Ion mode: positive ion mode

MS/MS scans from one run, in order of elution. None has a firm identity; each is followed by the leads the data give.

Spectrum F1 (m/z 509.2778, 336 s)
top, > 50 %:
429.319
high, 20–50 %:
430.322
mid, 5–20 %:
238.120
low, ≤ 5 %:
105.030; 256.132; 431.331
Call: Ion C22H46NaO9S+, likely [M+Na]+ of C22H46O9S; structure open. Likely class: Organic sulfuric acids and derivatives. (p = 0.89).
Candidates for C22H46O9S [M+Na]+, with the chance of each: C12-alkyl-5-ethoxy-sulfate, CCCCCCCCCCCCOCCOCCOCCOCCOCCOS(=O)(=O)O, p=0.43 | none of these, p=0.57

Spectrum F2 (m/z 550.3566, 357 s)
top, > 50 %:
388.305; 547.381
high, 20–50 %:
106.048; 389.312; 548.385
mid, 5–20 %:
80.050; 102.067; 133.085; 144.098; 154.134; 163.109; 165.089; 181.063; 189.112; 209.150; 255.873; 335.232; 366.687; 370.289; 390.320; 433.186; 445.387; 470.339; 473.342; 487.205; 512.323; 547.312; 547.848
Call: Neutral losses: C6H10O5 to 388.305. Low-mass fragments fit 154.134 C8H16N3+.

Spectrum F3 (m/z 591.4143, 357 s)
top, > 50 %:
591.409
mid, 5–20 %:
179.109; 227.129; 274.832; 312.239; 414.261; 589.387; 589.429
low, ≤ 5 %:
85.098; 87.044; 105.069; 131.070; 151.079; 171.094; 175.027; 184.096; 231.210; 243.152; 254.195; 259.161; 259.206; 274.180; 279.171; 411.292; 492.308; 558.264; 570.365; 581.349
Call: Low-mass fragments fit 131.070 C6H11O3+, 105.069 C8H9+, 87.044 C4H7O2+.

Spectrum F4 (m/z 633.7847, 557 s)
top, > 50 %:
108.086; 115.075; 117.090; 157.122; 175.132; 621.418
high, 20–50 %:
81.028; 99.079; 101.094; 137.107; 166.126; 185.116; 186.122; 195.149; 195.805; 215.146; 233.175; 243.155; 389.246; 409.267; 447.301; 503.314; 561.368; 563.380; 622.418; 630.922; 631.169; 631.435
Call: Low-mass fragments fit 137.107 C8H13N2+, 115.075 C6H11O2+.
